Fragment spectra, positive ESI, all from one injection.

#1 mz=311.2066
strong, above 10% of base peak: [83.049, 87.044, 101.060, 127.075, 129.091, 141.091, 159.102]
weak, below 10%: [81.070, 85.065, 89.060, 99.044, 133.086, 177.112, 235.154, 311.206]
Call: Likely formula C14H30O7 ([M+H]+, ion C14H31O7+). A better scan would help confirm this. RT = 4.0 min

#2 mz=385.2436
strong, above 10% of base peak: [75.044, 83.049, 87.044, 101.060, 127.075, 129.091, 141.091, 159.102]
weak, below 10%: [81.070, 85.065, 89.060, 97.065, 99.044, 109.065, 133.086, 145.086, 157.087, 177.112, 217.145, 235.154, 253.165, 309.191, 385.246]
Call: Assigned ions: 159.102 C8H15O3+, 141.091 C8H13O2+, 127.075 C7H11O2+, 101.060 C5H9O2+, 87.044 C4H7O2+, 83.049 C5H7O+. Likely formula C17H36O9 ([M+H]+, ion C17H37O9+). RT = 4.1 min

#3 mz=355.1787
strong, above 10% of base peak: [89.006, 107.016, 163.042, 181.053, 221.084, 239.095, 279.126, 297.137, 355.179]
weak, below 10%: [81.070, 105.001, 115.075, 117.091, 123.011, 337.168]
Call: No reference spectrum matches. Tentative formulas, best first: C17H28N2O4P+, score 0.54; C15H31O7S+, score 0.45. Top candidate: [M+H]+ of C17H27N2O4P. Fragments with one fitting formula: 117.091 C6H13O2+. RT = 4.0 min

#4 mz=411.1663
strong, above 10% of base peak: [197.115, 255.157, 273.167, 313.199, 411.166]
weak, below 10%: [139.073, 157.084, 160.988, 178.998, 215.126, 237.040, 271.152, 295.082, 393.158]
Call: Main product ions: 313.199 C15H30NaO5+, 273.167 C12H26NaO5+, 255.157 C12H24NaO4+. Tentative composition C15H32NaO9S+. RT = 3.8 min

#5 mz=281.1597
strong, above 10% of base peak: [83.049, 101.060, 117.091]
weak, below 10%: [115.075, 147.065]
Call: Fragment formulas: 147.065 C6H11O4+, 117.091 C6H13O2+, 101.060 C5H9O2+, 83.049 C5H7O+. Likely formula C12H24O7 ([M+H]+, ion C12H25O7+). RT = 3.9 min

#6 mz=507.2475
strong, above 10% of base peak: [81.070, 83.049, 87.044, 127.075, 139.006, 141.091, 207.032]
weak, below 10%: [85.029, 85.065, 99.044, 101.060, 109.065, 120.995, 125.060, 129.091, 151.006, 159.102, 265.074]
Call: Tentative composition C20H43O12S+. Another ion of the same compound would help confirm this. RT = 4.1 min

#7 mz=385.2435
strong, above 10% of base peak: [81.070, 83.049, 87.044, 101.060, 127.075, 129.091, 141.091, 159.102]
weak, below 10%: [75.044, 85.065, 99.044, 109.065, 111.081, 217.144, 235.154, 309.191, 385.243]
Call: Fragments: 141.091 C8H13O2+, 129.091 C7H13O2+, 127.075 C7H11O2+, 101.060 C5H9O2+, 87.044 C4H7O2+, 83.049 C5H7O+. Likely formula C17H36O9 ([M+H]+, ion C17H37O9+). RT = 4.0 min

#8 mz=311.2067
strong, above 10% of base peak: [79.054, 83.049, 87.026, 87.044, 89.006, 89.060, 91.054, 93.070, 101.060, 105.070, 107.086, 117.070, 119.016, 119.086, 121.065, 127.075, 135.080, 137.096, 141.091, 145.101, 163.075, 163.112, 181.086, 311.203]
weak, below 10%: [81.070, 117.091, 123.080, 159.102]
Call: Likely formula C14H30O7 ([M+H]+, ion C14H31O7+). A better scan would help confirm this. RT = 4.1 min

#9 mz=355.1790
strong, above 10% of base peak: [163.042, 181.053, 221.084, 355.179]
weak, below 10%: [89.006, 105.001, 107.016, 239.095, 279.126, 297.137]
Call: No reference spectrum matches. Tentative formulas, best first: C15H31O7S+, score 0.56. Top candidate: [M+H]+ of C15H30O7S. If C15H31O7S+: peaks explained: 221.084 C9H17O4S+, 181.053 C6H13O4S+, 163.042 C6H11O3S+, 89.006 C3H5OS+. RT = 3.8 min

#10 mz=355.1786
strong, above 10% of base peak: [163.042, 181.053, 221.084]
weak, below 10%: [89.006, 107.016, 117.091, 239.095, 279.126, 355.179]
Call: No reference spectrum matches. Tentative formulas, best first: C17H28N2O4P+, score 0.60; C15H31O7S+, score 0.40. Top candidate: [M+H]+ of C17H27N2O4P. RT = 3.9 min

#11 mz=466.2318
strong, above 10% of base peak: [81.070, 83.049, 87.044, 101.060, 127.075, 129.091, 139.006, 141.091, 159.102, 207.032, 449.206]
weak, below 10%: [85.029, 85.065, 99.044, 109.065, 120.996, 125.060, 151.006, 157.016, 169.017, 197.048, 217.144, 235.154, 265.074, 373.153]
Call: Fragments: 141.091 C8H13O2+, 127.075 C7H11O2+, 101.060 C5H9O2+, 83.049 C5H7O+. Tentative composition C17H40NO11S+. RT = 3.5 min

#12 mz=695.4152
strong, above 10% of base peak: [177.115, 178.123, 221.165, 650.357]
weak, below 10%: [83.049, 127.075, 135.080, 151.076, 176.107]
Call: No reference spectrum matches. No confident formula. Mass differences fit C2H7N to 650.357. Fragments with one fitting formula: 83.049 C5H7O+. RT = 3.9 min

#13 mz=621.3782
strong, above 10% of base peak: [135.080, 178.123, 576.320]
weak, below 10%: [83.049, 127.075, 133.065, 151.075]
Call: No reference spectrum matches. No confident formula. Mass differences fit C2H7N to 576.320. Fragments with one fitting formula: 135.080 C9H11O+. RT = 3.7 min

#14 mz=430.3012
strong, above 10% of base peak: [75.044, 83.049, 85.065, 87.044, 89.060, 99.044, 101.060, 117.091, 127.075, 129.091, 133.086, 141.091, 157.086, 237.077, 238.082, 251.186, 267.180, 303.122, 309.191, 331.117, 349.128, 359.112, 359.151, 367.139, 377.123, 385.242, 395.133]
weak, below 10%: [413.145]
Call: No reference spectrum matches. No confident formula. Mass differences fit C2H7N to 385.242. Fragments with one fitting formula: 141.091 C8H13O2+, 117.091 C6H13O2+, 83.049 C5H7O+. RT = 3.9 min

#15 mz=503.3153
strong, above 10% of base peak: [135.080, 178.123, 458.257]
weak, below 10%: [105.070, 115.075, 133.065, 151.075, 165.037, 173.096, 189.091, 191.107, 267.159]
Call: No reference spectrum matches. Tentative formulas, best first: C25H47N2O6S+, score 0.40. Mass differences fit C2H7N to 458.257. Fragments with one fitting formula: 135.080 C9H11O+, 115.075 C6H11O2+. RT = 3.6 min

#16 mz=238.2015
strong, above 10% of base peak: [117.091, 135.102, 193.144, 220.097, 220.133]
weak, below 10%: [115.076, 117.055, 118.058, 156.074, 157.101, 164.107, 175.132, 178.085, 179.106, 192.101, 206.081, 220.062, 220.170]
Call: Main product ions: 193.144 C9H21O4+, 135.102 C6H15O3+, 117.091 C6H13O2+. Tentative composition C11H28NO4+. RT = 3.6 min

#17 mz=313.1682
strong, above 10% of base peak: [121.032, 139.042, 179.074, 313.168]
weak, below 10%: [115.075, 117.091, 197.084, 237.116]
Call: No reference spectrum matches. No confident formula. Fragments with one fitting formula: 117.091 C6H13O2+, 115.075 C6H11O2+. RT = 3.8 min

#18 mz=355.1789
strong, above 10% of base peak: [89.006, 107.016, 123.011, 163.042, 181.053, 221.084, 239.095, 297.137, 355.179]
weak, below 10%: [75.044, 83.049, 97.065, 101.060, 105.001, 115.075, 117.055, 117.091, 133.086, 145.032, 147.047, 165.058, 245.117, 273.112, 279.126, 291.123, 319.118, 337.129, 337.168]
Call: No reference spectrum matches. Tentative formulas, best first: C15H31O7S+, score 0.62. Top candidate: [M+H]+ of C15H30O7S. If C15H31O7S+: fragment formulas: 297.137 C12H25O6S+, 163.042 C6H11O3S+, 89.006 C3H5OS+. Mass differences fit H2O to 337.168. RT = 4.1 min

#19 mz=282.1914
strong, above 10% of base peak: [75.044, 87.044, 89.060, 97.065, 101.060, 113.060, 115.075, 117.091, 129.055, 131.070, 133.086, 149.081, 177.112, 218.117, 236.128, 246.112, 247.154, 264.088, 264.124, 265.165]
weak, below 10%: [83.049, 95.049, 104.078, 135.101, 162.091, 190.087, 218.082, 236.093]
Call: Assigned ions: 115.075 C6H11O2+, 89.060 C4H9O2+. Tentative composition C12H28NO6+. RT = 3.6 min

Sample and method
Source given for the study: environmental samples
Instrument: Q Exactive
Preparation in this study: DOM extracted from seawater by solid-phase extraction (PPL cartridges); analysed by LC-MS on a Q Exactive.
This injection: setting: coral reef; material: coral reef seawater dissolved organic matter; extract: solid-phase extraction (PPL); method: Q Exactive LC-MS
Dataset: DOM - Curacao Coral Reef
MassIVE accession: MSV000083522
